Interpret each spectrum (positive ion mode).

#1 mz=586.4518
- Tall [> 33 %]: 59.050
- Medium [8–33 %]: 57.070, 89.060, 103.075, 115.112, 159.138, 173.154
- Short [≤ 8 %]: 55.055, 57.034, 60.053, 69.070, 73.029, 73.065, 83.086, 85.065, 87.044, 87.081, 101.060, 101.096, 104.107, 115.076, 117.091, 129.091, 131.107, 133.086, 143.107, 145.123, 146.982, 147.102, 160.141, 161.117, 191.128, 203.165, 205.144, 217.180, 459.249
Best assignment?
Likely formula C29H60O10 ([M+NH4]+, ion C29H64NO10+). Class: Organooxygen compounds. Estimated probability 0.89. Elutes at 309 s.
Peak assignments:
55.055 C4H7+
57.070 C4H9+
59.050 C3H7O+
87.081 C5H11O+
89.060 C4H9O2+
101.060 C5H9O2+
101.096 C6H13O+
103.075 C5H11O2+
115.112 C7H15O+
117.091 C6H13O2+
145.123 C8H17O2+
159.138 C9H19O2+
173.154 C10H21O2+

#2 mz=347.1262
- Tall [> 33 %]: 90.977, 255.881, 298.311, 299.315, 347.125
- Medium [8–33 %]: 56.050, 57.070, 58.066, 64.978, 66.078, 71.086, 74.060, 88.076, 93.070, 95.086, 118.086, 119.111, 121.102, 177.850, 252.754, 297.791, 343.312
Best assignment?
Low-mass fragments fit 121.102 C9H13+, 118.086 C5H12NO2+, 95.086 C7H11+, 93.070 C7H9+, 88.076 C4H10NO+, 74.060 C3H8NO+, 71.086 C5H11+, 58.066 C3H8N+, 57.070 C4H9+. Elutes at 321 s.

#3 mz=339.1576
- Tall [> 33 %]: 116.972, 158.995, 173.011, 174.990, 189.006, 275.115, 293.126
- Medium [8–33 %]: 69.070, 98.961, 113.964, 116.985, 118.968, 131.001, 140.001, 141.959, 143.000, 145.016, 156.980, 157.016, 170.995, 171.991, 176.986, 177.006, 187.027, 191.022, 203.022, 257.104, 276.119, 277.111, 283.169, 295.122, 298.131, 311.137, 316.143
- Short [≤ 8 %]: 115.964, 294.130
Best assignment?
Low-mass fragments fit 69.070 C5H9+. Elutes at 344 s.

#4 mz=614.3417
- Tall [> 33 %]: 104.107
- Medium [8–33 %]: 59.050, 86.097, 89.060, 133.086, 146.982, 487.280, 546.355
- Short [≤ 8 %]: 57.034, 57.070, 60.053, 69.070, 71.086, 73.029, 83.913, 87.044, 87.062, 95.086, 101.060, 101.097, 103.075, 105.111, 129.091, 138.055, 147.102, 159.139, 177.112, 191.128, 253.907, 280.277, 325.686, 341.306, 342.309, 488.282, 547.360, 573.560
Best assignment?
Low-mass fragments fit 133.086 C6H13O3+, 104.107 C5H14NO+, 89.060 C4H9O2+, 86.097 C5H12N+, 59.050 C3H7O+. Elutes at 344 s.

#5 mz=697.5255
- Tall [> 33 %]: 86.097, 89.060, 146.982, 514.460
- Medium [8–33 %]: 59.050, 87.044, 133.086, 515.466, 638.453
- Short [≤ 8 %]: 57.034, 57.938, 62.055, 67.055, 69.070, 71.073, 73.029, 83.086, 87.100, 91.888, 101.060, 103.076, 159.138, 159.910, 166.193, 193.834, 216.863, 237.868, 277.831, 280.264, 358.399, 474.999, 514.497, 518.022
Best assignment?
Probably SM 32:1;O2, C37H75N2O6P, as [M+Na]+. A better scan would help confirm this. Estimated probability 0.88. Elutes at 357 s.
Peak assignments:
57.034 C3H5O+
59.050 C3H7O+
73.029 C3H5O2+
86.097 C5H12N+
87.044 C4H7O2+
101.060 C5H9O2+
103.076 C5H11O2+
146.982 C2H5NaO4P+
159.138 C9H19O2+
280.264 C18H34NO+
514.460 C32H61NNaO2+
638.453 C34H66NNaO6P+ (C3H9N lost)

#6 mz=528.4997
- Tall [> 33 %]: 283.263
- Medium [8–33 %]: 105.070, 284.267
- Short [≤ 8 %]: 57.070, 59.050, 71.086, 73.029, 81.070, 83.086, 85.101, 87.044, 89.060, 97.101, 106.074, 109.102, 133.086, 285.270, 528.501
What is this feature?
Candidate ion formulas, none certain: C32H66NO4+ (81% of fragment height). If C32H66NO4+: assigned ions: 283.263 C18H35O2+, 105.070 C8H9+. Elutes at 358 s.

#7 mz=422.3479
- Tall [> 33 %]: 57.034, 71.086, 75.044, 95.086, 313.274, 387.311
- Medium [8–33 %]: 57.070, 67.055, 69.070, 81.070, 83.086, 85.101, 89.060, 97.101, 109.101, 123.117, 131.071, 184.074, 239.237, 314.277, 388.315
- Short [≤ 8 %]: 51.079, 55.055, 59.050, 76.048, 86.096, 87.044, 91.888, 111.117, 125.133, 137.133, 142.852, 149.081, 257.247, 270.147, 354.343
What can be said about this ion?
[M+NH4]+ of C22H44O6; a weak lead is [3-(2,3-dihydroxypropoxy)-2-hydroxypropyl] hexadecanoate, CCCCCCCCCCCCCCCC(=O)OCC(O)COCC(O)CO or something close to it. Class: Glycerolipids. Estimated probability 0.52. Elutes at 370 s.
Peak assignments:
57.034 C3H5O+
57.070 C4H9+
67.055 C5H7+
69.070 C5H9+
71.086 C5H11+
75.044 C3H7O2+
81.070 C6H9+
83.086 C6H11+
85.101 C6H13+
87.044 C4H7O2+
95.086 C7H11+
97.101 C7H13+
109.101 C8H13+
123.117 C9H15+
131.071 C6H11O3+
137.133 C10H17+
313.274 C19H37O3+
387.311 C22H43O5+ (H2O + NH3 lost)
Possible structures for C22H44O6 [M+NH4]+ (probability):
[3-(2,3-dihydroxypropoxy)-2-hydroxypropyl] hexadecanoate, CCCCCCCCCCCCCCCC(=O)OCC(O)COCC(O)CO (42%)
CC(C)CCCCCCCCCCCCC(=O)OCC(O)COCC(O)CO (5%)
CCCCCCCCCCCCCCCC(=O)OC(CO)COCC(O)CO (in silico) (5%)
[2-(2,3-dihydroxypropoxy)-3-hydroxypropyl] hexadecanoate, CCCCCCCCCCCCCCCC(=O)OCC(CO)OCC(O)CO (4%)
none of these (44%)

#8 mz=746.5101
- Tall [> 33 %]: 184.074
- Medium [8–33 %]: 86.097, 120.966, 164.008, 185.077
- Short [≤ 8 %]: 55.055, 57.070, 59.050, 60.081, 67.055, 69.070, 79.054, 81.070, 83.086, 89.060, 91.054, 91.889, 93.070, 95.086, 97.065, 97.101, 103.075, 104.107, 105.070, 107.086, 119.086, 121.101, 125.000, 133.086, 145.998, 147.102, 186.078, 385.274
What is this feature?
Best ion formula, uncertain: C41H74NNaO7P+. Class: Glycerophospholipids. Estimated probability 0.72. Elutes at 379 s.
Peak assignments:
86.097 C5H12N+
164.008 C2H8NNaO4P+

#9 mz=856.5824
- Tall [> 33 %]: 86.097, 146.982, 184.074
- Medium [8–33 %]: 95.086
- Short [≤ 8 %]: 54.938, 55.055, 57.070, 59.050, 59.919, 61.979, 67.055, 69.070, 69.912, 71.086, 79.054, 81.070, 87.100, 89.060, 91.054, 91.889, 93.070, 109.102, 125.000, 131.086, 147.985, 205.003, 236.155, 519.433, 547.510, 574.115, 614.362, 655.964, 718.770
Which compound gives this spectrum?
Probably PC 40:6, C48H84NO8P, as [M+Na]+. Estimated probability 0.89. Elutes at 380 s.
Peak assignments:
57.070 C4H9+
59.050 C3H7O+
67.055 C5H7+
69.070 C5H9+
79.054 C6H7+
81.070 C6H9+
86.097 C5H12N+
91.054 C7H7+
95.086 C7H11+
131.086 C10H11+
146.982 C2H5NaO4P+

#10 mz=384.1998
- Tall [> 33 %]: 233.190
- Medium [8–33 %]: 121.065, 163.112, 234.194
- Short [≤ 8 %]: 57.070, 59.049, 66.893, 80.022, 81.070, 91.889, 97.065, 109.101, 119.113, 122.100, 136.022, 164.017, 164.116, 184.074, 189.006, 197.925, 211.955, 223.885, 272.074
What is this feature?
Best ion formula, uncertain: C23H30NO2S+. Class: Benzothiazoles. Estimated probability 0.66. Elutes at 388 s.
Peak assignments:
57.070 C4H9+
121.065 C8H9O+
136.022 C7H6NS+
163.112 C11H15O+
164.017 C8H6NOS+
233.190 C16H25O+
272.074 C15H14NO2S+

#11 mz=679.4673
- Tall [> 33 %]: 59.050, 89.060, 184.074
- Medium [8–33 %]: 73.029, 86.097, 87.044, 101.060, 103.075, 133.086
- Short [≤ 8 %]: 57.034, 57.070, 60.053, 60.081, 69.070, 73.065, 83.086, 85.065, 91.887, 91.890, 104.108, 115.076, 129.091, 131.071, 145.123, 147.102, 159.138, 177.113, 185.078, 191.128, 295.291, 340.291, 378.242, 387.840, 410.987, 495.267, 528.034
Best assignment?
Low-mass fragments fit 147.102 C7H15O3+, 145.123 C8H17O2+, 133.086 C6H13O3+, 129.091 C7H13O2+, 103.075 C5H11O2+, 101.060 C5H9O2+, 89.060 C4H9O2+, 87.044 C4H7O2+, 86.097 C5H12N+, 73.065 C4H9O+, 73.029 C3H5O2+, 59.050 C3H7O+. Elutes at 388 s.

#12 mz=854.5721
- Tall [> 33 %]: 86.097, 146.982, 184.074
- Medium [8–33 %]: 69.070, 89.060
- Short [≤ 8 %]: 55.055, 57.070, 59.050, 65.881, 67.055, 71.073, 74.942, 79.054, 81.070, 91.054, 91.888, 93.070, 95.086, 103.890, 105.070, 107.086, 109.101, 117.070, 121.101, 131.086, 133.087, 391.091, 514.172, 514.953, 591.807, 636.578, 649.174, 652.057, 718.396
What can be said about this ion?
Best ion formula, uncertain: C50H81NO8P+. This spectrum alone may not be enough to confirm it. Estimated probability 0.51. Elutes at 395 s.
Peak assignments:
55.055 C4H7+
57.070 C4H9+
59.050 C3H7O+
67.055 C5H7+
69.070 C5H9+
79.054 C6H7+
81.070 C6H9+
86.097 C5H12N+
91.054 C7H7+
93.070 C7H9+
95.086 C7H11+
107.086 C8H11+
184.074 C5H15NO4P+

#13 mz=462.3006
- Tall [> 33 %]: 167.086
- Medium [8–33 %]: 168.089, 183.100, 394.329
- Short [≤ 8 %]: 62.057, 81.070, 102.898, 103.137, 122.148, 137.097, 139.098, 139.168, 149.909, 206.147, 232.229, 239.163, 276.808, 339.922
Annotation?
Best ion formula, uncertain: C30H40NO3+. Estimated probability 0.56. Elutes at 395 s.
Peak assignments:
81.070 C6H9+
137.097 C9H13O+
167.086 C13H11+

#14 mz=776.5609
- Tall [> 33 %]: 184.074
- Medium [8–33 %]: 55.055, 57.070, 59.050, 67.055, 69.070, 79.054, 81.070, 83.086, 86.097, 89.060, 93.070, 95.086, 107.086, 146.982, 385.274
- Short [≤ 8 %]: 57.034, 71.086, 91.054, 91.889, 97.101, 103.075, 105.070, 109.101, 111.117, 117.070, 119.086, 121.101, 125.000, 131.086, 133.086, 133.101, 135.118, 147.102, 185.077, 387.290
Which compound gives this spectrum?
Best ion formula, uncertain: C45H79NO7P+. Elutes at 405 s.
Peak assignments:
55.055 C4H7+
57.070 C4H9+
59.050 C3H7O+
67.055 C5H7+
69.070 C5H9+
71.086 C5H11+
79.054 C6H7+
81.070 C6H9+
83.086 C6H11+
86.097 C5H12N+
91.054 C7H7+
93.070 C7H9+
95.086 C7H11+
97.101 C7H13+
103.075 C5H11O2+
105.070 C8H9+
107.086 C8H11+
111.117 C8H15+
119.086 C9H11+
121.101 C9H13+
125.000 C2H6O4P+
133.101 C10H13+
184.074 C5H15NO4P+
385.274 C25H37O3+
387.290 C25H39O3+

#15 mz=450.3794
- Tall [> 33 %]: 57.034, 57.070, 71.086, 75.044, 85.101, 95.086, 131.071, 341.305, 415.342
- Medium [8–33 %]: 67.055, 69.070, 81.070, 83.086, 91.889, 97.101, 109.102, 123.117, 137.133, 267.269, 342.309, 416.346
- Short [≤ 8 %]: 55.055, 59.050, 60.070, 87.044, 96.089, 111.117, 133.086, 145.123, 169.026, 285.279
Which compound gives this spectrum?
[M+NH4]+ of C24H48O6; a weak lead is 3-(2,3-Dihydroxypropoxy)-2-hydroxypropyl stearate, CCCCCCCCCCCCCCCCCC(=O)OCC(O)COCC(O)CO or something close to it. Class: Glycerolipids. Estimated probability 0.54. Elutes at 405 s.
Peak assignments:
55.055 C4H7+
57.034 C3H5O+
57.070 C4H9+
59.050 C3H7O+
67.055 C5H7+
69.070 C5H9+
71.086 C5H11+
75.044 C3H7O2+
81.070 C6H9+
83.086 C6H11+
85.101 C6H13+
87.044 C4H7O2+
95.086 C7H11+
97.101 C7H13+
109.102 C8H13+
111.117 C8H15+
123.117 C9H15+
131.071 C6H11O3+
137.133 C10H17+
145.123 C8H17O2+
285.279 C18H37O2+
341.305 C21H41O3+
415.342 C24H47O5+ (H2O + NH3 lost)
Possible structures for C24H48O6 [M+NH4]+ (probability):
3-(2,3-Dihydroxypropoxy)-2-hydroxypropyl stearate, CCCCCCCCCCCCCCCCCC(=O)OCC(O)COCC(O)CO (54%)
CCCCCCCCCCCCCCCCCC(=O)OC(CO)COCC(O)CO (9%)
CC(C)CCCCCCCCCCCCCCC(=O)OCC(O)COCC(O)CO (5%)
[2-(2,3-dihydroxypropoxy)-3-hydroxypropyl] octadecanoate, CCCCCCCCCCCCCCCCCC(=O)OCC(CO)OCC(O)CO (3%)
none of these (29%)

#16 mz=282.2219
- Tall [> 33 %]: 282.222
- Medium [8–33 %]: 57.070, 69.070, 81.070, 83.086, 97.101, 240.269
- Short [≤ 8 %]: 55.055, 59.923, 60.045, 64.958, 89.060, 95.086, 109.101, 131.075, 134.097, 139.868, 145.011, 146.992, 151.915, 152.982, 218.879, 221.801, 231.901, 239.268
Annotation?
Best ion formula, uncertain: C20H28N+. Estimated probability 0.82. Elutes at 407 s.
Peak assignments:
55.055 C4H7+
57.070 C4H9+
69.070 C5H9+
81.070 C6H9+
83.086 C6H11+
95.086 C7H11+
97.101 C7H13+
109.101 C8H13+
134.097 C9H12N+
282.222 C20H28N+ (precursor)

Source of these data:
Sample origin: Homo sapiens
Acquired on: Q Exactive
Study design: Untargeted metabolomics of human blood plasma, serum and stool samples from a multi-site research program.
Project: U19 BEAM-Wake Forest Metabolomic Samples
Keywords: Serum, Plasma, Fecal
